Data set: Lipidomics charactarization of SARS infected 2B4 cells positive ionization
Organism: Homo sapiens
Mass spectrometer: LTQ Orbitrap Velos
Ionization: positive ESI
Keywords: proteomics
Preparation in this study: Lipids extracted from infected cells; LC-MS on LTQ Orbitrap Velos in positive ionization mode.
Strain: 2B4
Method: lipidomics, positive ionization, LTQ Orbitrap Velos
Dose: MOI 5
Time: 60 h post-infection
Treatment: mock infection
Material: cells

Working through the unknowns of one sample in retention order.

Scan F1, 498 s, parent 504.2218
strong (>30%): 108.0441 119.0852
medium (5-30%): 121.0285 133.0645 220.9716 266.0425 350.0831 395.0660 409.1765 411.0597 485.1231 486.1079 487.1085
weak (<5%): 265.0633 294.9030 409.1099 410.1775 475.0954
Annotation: Formula candidates: C26H34NO9+ 0.11.

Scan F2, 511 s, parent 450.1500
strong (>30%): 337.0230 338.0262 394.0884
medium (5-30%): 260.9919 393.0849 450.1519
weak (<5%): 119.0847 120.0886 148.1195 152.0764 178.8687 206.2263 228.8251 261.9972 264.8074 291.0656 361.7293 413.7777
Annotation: Formula candidates: C25H24NO7+ 0.15. Losses from the precursor: C4H8 to 394.0884.

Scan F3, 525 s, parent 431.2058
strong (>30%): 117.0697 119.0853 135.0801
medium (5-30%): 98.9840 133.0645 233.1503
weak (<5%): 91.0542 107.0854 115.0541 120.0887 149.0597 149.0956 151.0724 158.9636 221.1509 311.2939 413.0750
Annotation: Best ion formula, uncertain: C24H31O7+. This scan alone may not settle the call.
Peak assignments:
135.0801: C9H11O+
133.0645: C9H9O+
119.0853: C9H11+
117.0697: C9H9+

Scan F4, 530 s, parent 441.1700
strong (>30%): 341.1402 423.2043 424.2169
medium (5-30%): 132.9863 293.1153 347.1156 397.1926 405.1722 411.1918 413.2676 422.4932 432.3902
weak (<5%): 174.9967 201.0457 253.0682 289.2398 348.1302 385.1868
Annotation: Best ion formula, uncertain: C21H29O10+. This scan alone may not settle the call. Much of the strong signal is not assigned to this ion.

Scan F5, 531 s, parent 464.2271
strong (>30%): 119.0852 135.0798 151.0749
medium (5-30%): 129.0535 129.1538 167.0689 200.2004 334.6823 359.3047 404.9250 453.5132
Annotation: Best ion formula, uncertain: C24H34NO8+.
Peak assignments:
200.2004: C12H26NO+
167.0689: C9H11O3+
151.0749: C9H11O2+
135.0798: C9H11O+
129.0535: C6H9O3+
119.0852: C9H11+

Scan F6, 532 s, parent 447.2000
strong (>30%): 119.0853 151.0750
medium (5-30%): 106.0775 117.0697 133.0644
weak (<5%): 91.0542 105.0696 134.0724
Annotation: Likely formula C24H30O8 ([M+H]+, ion C24H31O8+).
Possible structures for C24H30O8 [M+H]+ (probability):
COc1ccc(C2OC3COC(c4ccc(C)c(C)c4)OC3C(C(O)CO)O2)cc1OC, p=0.13
COc1ccc(C2OCC3OC(c4ccc(C)c(C)c4)OC(C(O)CO)C3O2)cc1OC, p=0.09
other, p=0.78
Peak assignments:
151.0750: C9H11O2+
133.0644: C9H9O+
119.0853: C9H11+
117.0697: C9H9+

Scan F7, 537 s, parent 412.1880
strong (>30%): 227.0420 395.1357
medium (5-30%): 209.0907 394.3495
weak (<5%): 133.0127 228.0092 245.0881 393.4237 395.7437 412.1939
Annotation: Ion formula C21H31ClNO5+; adduct and structure open. This scan alone may not settle the call. Much of the strong signal is not assigned to this ion.

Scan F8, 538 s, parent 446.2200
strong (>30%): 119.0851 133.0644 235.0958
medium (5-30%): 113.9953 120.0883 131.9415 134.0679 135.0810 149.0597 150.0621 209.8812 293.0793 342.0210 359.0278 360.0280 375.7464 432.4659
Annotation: Best ion formula, uncertain: C24H32NO7+. This scan alone may not settle the call.
Peak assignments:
235.0958: C13H15O4+
149.0597: C9H9O2+
135.0810: C9H11O+
133.0644: C9H9O+
119.0851: C9H11+

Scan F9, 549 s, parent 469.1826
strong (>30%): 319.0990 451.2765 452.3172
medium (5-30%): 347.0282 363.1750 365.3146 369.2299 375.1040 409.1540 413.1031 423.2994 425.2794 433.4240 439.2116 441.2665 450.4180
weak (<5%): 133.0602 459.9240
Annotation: Best ion formula, uncertain: C24H30NaO8+. This scan alone may not settle the call. Much of the strong signal is not assigned to this ion.

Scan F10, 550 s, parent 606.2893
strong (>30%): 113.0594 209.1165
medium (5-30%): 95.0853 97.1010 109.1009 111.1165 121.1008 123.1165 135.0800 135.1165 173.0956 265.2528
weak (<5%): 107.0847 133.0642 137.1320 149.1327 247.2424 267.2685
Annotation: Likely formula C31H40O11 ([M+NH4]+, ion C31H44NO11+). Likely class: Benzene and substituted derivatives.
Peak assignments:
265.2528: C18H33O+
209.1165: C12H17O3+
173.0956: C12H13O+
135.1165: C10H15+
135.0800: C9H11O+
133.0642: C9H9O+
123.1165: C9H15+
121.1008: C9H13+
113.0594: C6H9O2+
111.1165: C8H15+
109.1009: C8H13+
97.1010: C7H13+
95.0853: C7H11+

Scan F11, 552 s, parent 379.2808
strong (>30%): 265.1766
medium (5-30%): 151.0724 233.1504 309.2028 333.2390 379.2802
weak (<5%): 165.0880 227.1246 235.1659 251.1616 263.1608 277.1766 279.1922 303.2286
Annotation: Formula candidates: C18H39N2O6+ 0.09.

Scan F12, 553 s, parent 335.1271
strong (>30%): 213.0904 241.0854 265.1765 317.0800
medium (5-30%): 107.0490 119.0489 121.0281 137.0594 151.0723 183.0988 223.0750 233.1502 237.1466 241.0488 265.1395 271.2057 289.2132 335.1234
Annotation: Best ion formula, uncertain: C21H19O4+.
Peak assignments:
335.1234: C21H19O4+ precursor
241.0854: C15H13O3+ loss of C6H6O
241.0488: C14H9O4+ loss of C7H10
223.0750: C15H11O2+
213.0904: C14H13O2+
137.0594: C8H9O2+
121.0281: C7H5O2+
119.0489: C8H7O+
107.0490: C7H7O+

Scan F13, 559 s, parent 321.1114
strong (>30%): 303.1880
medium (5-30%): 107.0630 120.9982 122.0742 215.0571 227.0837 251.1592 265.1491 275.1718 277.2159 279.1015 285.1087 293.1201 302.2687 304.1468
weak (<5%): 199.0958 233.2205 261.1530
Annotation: Ion formula C20H17O4+; adduct and structure open. This scan alone may not settle the call. Much of the strong signal is not assigned to this ion.

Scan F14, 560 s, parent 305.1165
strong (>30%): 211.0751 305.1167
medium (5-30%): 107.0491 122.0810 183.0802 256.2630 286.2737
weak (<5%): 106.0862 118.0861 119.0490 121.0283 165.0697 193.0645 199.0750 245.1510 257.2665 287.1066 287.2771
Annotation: Likely formula C20H16O3 ([M+H]+, ion C20H17O3+).
Possible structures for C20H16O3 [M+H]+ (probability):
4-[2,2-bis(4-hydroxyphenyl)ethenyl]phenol, Oc1ccc(C=C(c2ccc(O)cc2)c2ccc(O)cc2)cc1, p=0.19
Cc1cc(C(=C2C=CC(=O)C=C2)c2ccc(O)cc2)ccc1O, p=0.14
other, p=0.67
Peak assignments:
305.1167: C20H17O3+ precursor
211.0751: C14H11O2+ loss of C6H6O
199.0750: C13H11O2+
193.0645: C14H9O+
183.0802: C13H11O+
165.0697: C13H9+
107.0491: C7H7O+

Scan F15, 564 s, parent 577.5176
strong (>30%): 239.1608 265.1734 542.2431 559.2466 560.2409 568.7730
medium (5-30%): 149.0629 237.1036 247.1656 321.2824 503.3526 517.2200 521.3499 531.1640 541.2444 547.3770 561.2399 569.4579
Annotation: Ion formula C37H69O4+; adduct and structure open. This scan alone may not settle the call. Much of the strong signal is not assigned to this ion.

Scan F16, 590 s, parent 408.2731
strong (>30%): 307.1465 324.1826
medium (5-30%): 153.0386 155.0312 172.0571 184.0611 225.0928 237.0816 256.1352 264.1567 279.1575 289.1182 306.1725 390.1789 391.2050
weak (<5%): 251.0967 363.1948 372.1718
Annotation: Best ion formula, uncertain: C23H38NO5+. This scan alone may not settle the call.
Possible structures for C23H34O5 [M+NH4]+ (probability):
Mevastatin, CCC(C)C(=O)OC1CCC=C2C=CC(C)C(CCC3CC(O)CC(=O)O3)C21, p=0.24
other, p=0.76
Peak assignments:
324.1826: C17H26NO5+ loss of C6H12
306.1725: C17H24NO4+
279.1575: C16H23O4+
264.1567: C15H22NO3+
184.0611: C8H10NO4+

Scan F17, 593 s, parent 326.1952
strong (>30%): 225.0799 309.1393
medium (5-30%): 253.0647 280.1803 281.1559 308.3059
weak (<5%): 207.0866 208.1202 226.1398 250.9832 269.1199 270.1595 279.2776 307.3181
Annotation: Best ion formula, uncertain: C17H28NO5+. This scan alone may not settle the call. Much of the strong signal is not assigned to this ion.

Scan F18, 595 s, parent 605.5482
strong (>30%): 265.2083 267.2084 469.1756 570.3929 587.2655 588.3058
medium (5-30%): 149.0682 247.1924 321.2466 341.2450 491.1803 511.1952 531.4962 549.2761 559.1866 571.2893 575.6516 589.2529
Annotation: Ion formula C39H73O4+; adduct and structure open. This scan alone may not settle the call. Much of the strong signal is not assigned to this ion.

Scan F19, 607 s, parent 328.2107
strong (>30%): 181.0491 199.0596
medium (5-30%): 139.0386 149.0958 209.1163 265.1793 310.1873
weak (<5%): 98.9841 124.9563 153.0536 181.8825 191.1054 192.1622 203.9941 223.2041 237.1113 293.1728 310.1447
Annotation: Likely formula C17H26O5 ([M+NH4]+, ion C17H30NO5+).
Peak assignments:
265.1793: C16H25O3+ loss of CH5NO2
223.2041: C15H27O+
209.1163: C12H17O3+
199.0596: C9H11O5+
149.0958: C10H13O+
139.0386: C7H7O3+

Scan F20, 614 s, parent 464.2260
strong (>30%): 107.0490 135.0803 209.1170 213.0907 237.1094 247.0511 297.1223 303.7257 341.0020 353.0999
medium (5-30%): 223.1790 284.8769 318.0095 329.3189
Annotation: Best ion formula, uncertain: C24H34NO8+. Another ion of the same compound would help confirm this.
Peak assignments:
237.1094: C13H17O4+
213.0907: C14H13O2+
209.1170: C12H17O3+
135.0803: C9H11O+
107.0490: C7H7O+

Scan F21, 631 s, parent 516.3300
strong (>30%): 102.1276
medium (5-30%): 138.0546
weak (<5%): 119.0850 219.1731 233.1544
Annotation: Formula candidates: C30H46NO6+ 0.31. Small ions: 102.1276 C6H16N+.

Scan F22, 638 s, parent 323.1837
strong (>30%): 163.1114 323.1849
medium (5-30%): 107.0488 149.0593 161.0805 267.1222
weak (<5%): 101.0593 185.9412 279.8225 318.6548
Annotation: Best ion formula, uncertain: C18H27O5+.
Possible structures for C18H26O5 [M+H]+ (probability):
CC(C)(C)c1cc(CCC(=O)OCC2(CO)COC2)ccc1O (in silico), p=0.14
other, p=0.86
Peak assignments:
323.1849: C18H27O5+ precursor
267.1222: C14H19O5+ loss of C4H8
163.1114: C11H15O+
161.0805: C7H13O4+
149.0593: C9H9O2+
107.0488: C7H7O+
101.0593: C5H9O2+

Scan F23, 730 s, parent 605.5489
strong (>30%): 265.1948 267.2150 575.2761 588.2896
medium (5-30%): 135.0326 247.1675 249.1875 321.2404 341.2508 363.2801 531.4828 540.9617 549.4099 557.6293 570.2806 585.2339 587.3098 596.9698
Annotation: Ion formula C39H73O4+; adduct and structure open. This scan alone may not settle the call.

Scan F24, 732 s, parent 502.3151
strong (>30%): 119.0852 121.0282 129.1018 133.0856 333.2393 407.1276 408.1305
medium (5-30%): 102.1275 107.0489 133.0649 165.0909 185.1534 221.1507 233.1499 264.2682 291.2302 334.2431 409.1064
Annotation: Best ion formula, uncertain: C29H44NO6+. This scan alone may not settle the call.
Peak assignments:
333.2393: C21H33O3+
291.2302: C19H31O2+
264.2682: C18H34N+
221.1507: C14H21O2+
185.1534: C11H21O2+
165.0909: C10H13O2+
133.0649: C9H9O+
121.0282: C7H5O2+
119.0852: C9H11+
107.0489: C7H7O+
102.1275: C6H16N+

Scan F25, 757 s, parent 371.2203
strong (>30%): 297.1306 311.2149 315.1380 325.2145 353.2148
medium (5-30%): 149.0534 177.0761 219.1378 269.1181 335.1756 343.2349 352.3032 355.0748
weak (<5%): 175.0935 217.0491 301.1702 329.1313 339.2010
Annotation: Ion formula C23H31O4+; adduct and structure open. This scan alone may not settle the call.
